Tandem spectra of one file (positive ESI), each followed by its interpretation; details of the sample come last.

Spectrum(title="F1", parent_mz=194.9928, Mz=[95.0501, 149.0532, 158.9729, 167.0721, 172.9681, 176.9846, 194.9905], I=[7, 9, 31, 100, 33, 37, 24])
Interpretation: Reads as inorganic or metal-containing ion. Estimated probability 0.80. RT = 5.2 min

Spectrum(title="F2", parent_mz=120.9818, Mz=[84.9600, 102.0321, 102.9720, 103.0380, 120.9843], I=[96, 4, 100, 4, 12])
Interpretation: Reads as inorganic or metal-containing ion. This scan alone may not settle the call. Estimated probability 0.77. RT = 4.4 min

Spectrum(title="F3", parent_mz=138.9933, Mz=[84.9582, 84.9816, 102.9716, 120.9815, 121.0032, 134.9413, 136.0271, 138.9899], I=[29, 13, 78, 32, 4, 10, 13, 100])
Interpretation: Probably not a sample metabolite as such: calcium adduct ion, CaCH7O5+. Estimated probability 0.79. RT = 4.6 min

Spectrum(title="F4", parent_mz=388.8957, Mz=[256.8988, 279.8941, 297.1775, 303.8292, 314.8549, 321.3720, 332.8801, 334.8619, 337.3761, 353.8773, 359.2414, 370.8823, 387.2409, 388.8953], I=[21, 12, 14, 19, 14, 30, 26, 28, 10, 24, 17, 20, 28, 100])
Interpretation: Losses from the precursor: H2O to 370.8823, 3 H2O to 334.8619. RT = 5.1 min

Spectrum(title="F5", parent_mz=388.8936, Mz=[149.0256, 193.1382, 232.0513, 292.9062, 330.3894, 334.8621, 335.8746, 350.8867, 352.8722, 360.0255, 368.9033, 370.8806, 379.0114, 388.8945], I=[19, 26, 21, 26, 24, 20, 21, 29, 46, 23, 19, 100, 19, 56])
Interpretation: Losses from the precursor: H2O to 370.8806, 2 H2O to 352.8722, 3 H2O to 334.8621. RT = 5.0 min

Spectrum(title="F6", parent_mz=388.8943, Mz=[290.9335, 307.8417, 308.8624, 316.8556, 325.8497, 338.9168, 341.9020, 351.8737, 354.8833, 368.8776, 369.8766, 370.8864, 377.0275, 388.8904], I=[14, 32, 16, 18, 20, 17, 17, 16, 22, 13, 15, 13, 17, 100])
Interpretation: Losses from the precursor: H2O to 370.8864. RT = 5.1 min

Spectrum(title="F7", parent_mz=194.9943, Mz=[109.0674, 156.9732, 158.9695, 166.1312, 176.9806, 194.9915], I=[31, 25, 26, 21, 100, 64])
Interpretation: Reads as inorganic or metal-containing ion. This scan alone may not settle the call. Estimated probability 0.77. RT = 5.3 min

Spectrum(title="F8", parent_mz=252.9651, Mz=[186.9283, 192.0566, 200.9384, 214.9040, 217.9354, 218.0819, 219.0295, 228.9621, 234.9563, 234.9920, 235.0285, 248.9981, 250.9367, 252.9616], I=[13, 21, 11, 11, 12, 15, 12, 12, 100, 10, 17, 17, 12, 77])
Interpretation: Reads as inorganic or metal-containing ion. This scan alone may not settle the call. Estimated probability 0.78. RT = 4.4 min

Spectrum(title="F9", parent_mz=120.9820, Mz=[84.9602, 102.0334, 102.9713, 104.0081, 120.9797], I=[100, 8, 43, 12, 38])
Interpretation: Reads as inorganic or metal-containing ion. This scan alone may not settle the call. Estimated probability 0.77. RT = 5.5 min

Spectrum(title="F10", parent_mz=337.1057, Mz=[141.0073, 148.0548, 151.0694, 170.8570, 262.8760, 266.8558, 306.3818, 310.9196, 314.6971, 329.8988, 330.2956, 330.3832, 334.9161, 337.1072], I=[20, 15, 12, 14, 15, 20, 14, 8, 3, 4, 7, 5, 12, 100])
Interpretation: Best ion formula, uncertain: C18H18NaO5+. This ion alone may not settle the call. RT = 5.5 min

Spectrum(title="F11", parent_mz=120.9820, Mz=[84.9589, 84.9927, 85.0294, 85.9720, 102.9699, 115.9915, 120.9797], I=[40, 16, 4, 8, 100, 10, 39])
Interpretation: Reads as inorganic or metal-containing ion. This scan alone may not settle the call. Estimated probability 0.74. RT = 4.8 min

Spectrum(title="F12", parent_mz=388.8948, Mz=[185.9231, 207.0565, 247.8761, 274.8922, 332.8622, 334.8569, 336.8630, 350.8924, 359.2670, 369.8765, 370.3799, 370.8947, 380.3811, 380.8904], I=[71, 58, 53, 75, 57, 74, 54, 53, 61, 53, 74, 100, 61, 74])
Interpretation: Losses from the precursor: C2H8NO4P to 247.8761. RT = 4.3 min

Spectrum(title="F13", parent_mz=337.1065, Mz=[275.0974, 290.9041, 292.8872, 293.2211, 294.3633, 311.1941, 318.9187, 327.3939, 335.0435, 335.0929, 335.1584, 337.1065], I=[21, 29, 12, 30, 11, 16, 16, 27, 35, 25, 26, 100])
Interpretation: Best ion formula, uncertain: C18H18NaO5+. This ion alone may not settle the call. Much of the strong signal is not assigned to this ion. RT = 5.5 min

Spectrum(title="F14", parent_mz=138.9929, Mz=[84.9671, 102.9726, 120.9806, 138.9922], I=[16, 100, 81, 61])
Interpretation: Probably not a sample metabolite as such: calcium adduct ion, CaCH7O5+. Estimated probability 0.79. RT = 4.6 min

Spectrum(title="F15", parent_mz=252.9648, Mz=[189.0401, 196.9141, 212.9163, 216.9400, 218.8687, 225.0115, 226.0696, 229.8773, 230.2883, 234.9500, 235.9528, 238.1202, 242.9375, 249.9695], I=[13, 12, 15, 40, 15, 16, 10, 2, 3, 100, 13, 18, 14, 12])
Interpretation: Reads as inorganic or metal-containing ion. This scan alone may not settle the call. Estimated probability 0.72. RT = 4.2 min

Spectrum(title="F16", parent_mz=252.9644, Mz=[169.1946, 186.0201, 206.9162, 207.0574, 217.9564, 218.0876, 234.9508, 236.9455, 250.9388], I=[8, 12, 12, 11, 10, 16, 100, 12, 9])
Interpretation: Reads as inorganic or metal-containing ion. This scan alone may not settle the call. Estimated probability 0.75. RT = 4.3 min

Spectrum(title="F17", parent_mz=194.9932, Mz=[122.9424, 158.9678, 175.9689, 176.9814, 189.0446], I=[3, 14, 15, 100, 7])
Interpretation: Reads as inorganic or metal-containing ion. Estimated probability 0.80. RT = 5.1 min

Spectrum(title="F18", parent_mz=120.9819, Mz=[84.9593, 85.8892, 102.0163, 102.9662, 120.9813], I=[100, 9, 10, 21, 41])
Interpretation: Reads as inorganic or metal-containing ion. This scan alone may not settle the call. Estimated probability 0.77. RT = 4.9 min

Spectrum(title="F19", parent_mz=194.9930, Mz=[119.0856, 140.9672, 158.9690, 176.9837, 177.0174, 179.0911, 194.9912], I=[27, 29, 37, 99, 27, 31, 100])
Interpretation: Reads as inorganic or metal-containing ion. This scan alone may not settle the call. Estimated probability 0.78. RT = 5.0 min

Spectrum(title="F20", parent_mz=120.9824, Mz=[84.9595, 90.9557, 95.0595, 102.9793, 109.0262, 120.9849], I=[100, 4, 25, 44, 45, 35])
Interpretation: Reads as inorganic or metal-containing ion. This scan alone may not settle the call. Estimated probability 0.57. RT = 5.5 min

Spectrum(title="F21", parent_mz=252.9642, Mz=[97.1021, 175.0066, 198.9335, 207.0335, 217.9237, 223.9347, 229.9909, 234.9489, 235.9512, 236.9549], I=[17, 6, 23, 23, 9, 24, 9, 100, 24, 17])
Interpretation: Reads as inorganic or metal-containing ion. Estimated probability 0.80. RT = 4.6 min

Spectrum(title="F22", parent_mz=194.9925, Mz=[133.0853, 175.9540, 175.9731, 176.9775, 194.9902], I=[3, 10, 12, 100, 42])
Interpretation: Reads as inorganic or metal-containing ion. Estimated probability 0.80. RT = 4.4 min

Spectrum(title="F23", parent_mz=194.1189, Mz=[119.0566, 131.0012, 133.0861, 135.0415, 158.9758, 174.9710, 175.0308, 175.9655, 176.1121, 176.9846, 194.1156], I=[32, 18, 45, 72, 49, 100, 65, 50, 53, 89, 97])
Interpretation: Best ion formula, uncertain: C11H16NO2+. This scan alone may not settle the call. Much of the strong signal is not assigned to this ion. RT = 4.2 min

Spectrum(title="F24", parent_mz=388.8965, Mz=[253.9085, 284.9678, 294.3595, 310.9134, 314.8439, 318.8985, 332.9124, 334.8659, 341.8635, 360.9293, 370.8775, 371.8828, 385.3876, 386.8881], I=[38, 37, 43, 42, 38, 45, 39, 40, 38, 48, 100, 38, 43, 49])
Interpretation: Losses from the precursor: 3 H2O to 334.8659. RT = 4.4 min

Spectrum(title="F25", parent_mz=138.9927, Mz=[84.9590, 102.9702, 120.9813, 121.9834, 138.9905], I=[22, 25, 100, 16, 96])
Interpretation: Probably not a sample metabolite as such: calcium adduct ion, CaCH7O5+. Estimated probability 0.79. RT = 5.2 min

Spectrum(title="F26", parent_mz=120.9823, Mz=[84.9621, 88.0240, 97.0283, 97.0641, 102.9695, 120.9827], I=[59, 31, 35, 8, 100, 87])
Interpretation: Reads as inorganic or metal-containing ion. This scan alone may not settle the call. Estimated probability 0.63. RT = 5.4 min

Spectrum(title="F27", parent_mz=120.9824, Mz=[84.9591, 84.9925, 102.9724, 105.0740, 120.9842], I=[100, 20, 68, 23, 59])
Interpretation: Reads as inorganic or metal-containing ion. This scan alone may not settle the call. Estimated probability 0.74. RT = 4.3 min

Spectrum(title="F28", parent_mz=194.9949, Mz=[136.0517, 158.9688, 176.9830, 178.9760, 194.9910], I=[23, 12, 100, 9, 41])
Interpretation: Reads as inorganic or metal-containing ion. This scan alone may not settle the call. Estimated probability 0.75. RT = 5.0 min

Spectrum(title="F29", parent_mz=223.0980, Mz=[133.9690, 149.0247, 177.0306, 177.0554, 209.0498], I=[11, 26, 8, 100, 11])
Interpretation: C12H15O4+; most likely C12H14O4 as [M+H]+. No structure assigned. Estimated probability 0.88. RT = 4.7 min.
Chance of each structure for C12H14O4 [M+H]+: Diethyl phthalate, CCOC(=O)c1ccccc1C(=O)OCC, p=43% | none of these, p=57%
Peak formulas, by exact mass: 149.0247 C8H5O3+ (loss of C4H10O) | 177.0554 C10H9O3+ (loss of C2H6O)

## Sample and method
Species: Homo sapiens
Acquired on: maXis
Method: C18 reverse phase, ESI positive, maXis
Clinical group: healthy
Material: facial skin swab
Extract: ethanol-water 1:1
Study: Shiseido skin samples
